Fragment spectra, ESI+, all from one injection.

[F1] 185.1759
strong (>30%): 98.0711 [C4H8N3+ loss of C5H13N] 56.0497 [C3H6N+ loss of C6H15N3]
medium (5-30%): 69.0451 [C3H5N2+ loss of C6H16N2] 126.1006 55.0547 [C4H7+ loss of C5H14N4] 55.0294 [C2H3N2+ loss of C7H18N2] 99.0738
weak (<5%): 97.0773 127.1026 82.0666 82.0457 57.0522
Call: C9H21N4+; most likely C9H20N4 as [M+H]+. No structure assigned. (p = 0.88). Retention time: 16 s.

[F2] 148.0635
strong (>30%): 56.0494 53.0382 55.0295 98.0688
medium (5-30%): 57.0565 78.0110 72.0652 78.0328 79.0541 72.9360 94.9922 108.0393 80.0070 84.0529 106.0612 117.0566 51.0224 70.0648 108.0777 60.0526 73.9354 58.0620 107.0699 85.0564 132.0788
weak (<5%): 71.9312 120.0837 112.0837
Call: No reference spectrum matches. No formula scored well. Low-mass fragments fit 79.0541 C6H7+, 70.0648 C4H8N+, 56.0494 C3H6N+, 55.0295 C2H3N2+. Retention time: 26 s.

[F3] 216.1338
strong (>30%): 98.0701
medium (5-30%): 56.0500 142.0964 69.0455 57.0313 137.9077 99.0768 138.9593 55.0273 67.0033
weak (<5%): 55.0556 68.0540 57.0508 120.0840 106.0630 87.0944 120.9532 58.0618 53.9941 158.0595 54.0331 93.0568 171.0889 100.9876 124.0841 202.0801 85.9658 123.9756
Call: Ion formula probably C12H19NNaO+. This ion alone may not settle the call. Retention time: 31 s.

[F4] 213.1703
strong (>30%): 98.0720 [C4H8N3+ loss of C6H13NO]
medium (5-30%): 84.0830 67.0552 [C5H7+ loss of C5H14N4O] 126.1039 72.0812 [C4H10N+ loss of C6H11N3O] 58.0300 [C2H4NO+ loss of C8H17N3] 55.0546 [C4H7+ loss of C6H14N4O] 99.0747 55.0170 [C3H3O+ loss of C7H18N4] 56.0504 [C3H6N+ loss of C7H15N3O] 67.0279 [C3H3N2+ loss of C7H18N2O] 71.0487 [C4H7O+ loss of C6H14N4] 58.9529 58.0660 [C3H8N+ loss of C7H13N3O] 55.0291 [C2H3N2+ loss of C8H18N2O] 97.0779 142.1059 143.0681 84.0548 [C3H6N3+ loss of C7H15NO] 99.0995 123.9737 136.9679 81.0440 [C4H5N2+ loss of C6H16N2O] 57.0432 [C2H5N2+ loss of C8H16N2O] 88.0774 72.0582 60.0568
weak (<5%): 69.0427
Call: C10H21N4O+; most likely C10H20N4O as [M+H]+. No structure assigned. A better scan would help confirm this. (p = 0.76). Retention time: 32 s.
Ranked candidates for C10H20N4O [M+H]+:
- CC(C)=CC(=O)NCCCCNC(=N)N (in silico), p=0.09
- CC=C(C)C(=O)NCCCCNC(=N)N (in silico), p=0.06
- other, p=0.85

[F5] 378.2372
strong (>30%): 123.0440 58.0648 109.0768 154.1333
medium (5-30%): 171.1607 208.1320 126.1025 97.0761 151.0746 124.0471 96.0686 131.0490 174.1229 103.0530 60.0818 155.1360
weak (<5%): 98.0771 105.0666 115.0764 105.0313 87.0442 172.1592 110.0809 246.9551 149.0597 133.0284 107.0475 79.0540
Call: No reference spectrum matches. Candidate ion formulas, none certain: C20H32N3O4+ (94% of fragment height). Low-mass fragments fit 109.0768 C6H9N2+, 97.0761 C5H9N2+, 60.0818 C3H10N+, 58.0648 C3H8N+. Retention time: 34 s.

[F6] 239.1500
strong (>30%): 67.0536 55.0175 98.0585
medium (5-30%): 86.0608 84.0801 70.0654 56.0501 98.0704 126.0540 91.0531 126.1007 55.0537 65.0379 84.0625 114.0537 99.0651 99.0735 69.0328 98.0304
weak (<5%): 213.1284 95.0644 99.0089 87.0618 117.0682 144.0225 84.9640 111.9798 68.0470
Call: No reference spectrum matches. Candidate ion formulas, none certain: C11H19N4O2+ (84% of fragment height). Low-mass fragments fit 99.0651 C3H7N4+, 86.0608 C4H8NO+, 84.0801 C5H10N+, 70.0654 C4H8N+, 56.0501 C3H6N+, 55.0537 C4H7+. Retention time: 35 s.

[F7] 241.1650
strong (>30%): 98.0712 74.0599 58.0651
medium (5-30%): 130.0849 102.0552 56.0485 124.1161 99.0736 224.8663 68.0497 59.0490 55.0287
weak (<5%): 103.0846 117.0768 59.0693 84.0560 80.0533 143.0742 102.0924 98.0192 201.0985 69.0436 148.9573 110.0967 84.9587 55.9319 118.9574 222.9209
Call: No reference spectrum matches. Candidate ion formulas, none certain: C11H21N4O2+ (76% of fragment height). Low-mass fragments fit 102.0552 C4H8NO2+, 74.0599 C3H8NO+, 68.0497 C4H6N+, 58.0651 C3H8N+, 56.0485 C3H6N+, 55.0287 C2H3N2+. Retention time: 40 s.

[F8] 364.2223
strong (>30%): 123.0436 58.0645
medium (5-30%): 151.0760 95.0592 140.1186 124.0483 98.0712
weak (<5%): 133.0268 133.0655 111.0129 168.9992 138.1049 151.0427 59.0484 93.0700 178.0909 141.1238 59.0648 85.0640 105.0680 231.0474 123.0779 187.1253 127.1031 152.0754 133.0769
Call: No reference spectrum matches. Candidate ion formulas, none certain: C19H30N3O4+ (82% of fragment height). Low-mass fragments fit 58.0645 C3H8N+. Retention time: 45 s.

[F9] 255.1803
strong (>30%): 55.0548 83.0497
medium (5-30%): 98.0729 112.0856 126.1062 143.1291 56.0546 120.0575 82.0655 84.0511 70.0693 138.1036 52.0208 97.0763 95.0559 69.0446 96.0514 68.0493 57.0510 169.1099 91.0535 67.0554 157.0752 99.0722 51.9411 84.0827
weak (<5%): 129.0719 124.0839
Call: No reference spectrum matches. Candidate ion formulas, none certain: C12H23N4O2+ (68% of fragment height). Low-mass fragments fit 97.0763 C5H9N2+, 82.0655 C5H8N+, 69.0446 C3H5N2+, 68.0493 C4H6N+, 67.0554 C5H7+, 55.0548 C4H7+. Retention time: 46 s.

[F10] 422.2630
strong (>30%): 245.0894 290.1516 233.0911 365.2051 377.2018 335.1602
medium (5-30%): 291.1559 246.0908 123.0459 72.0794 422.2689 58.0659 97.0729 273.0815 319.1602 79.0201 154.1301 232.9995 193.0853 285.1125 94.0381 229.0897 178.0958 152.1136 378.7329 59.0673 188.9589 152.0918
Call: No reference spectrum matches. No formula scored well. Low-mass fragments fit 72.0794 C4H10N+, 58.0659 C3H8N+. Retention time: 46 s.

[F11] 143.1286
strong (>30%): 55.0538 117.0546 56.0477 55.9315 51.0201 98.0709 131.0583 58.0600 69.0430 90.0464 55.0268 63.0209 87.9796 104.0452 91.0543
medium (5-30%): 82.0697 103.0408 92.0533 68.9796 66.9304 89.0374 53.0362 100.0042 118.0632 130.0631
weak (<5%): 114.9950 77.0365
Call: Ion formula probably C6H15N4+. Some main peaks are unassigned, so the spectrum may be mixed. Retention time: 52 s.

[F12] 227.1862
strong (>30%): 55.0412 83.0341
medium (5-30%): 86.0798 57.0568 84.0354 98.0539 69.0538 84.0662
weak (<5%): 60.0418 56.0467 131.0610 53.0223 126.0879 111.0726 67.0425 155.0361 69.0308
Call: C11H23N4O+; most likely C11H22N4O as [M+H]+. No structure assigned. A better scan would help confirm this. (p = 0.90). Retention time: 53 s.

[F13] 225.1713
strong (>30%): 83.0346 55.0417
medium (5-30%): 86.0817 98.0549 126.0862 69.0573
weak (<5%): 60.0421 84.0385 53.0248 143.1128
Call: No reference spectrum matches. Candidate ion formulas, none certain: C11H21N4O+ (61% of fragment height). Retention time: 55 s.

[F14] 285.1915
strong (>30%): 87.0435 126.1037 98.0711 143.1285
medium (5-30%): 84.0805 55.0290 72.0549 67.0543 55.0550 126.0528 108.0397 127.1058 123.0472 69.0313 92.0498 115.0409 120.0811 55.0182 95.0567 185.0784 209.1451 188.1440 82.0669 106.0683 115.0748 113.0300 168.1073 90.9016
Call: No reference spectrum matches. Candidate ion formulas, none certain: C13H25N4O3+ (90% of fragment height). Low-mass fragments fit 120.0811 C8H10N+, 92.0498 C6H6N+, 84.0805 C5H10N+, 67.0543 C5H7+, 55.0550 C4H7+, 55.0290 C2H3N2+, 55.0182 C3H3O+. Retention time: 56 s.

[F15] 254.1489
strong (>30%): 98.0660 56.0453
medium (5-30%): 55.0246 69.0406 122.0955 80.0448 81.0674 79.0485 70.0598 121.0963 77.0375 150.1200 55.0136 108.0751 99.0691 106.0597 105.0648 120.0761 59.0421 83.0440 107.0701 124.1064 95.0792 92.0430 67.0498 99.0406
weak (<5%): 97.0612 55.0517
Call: Ion formula probably C15H21NNaO+. This ion alone may not settle the call. Some main peaks are unassigned, so the spectrum may be mixed. Retention time: 58 s.

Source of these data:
Species named by the depositors: Marine sponges, algae and tunicates
Study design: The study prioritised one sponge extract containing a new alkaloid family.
Material: marine sponge n-BuOH extract
Method: UPLC-QTOF MS/MS, Agilent 6545
Extract: n-BuOH partition of EtOH extract
Data set: Marine Specimens Lab
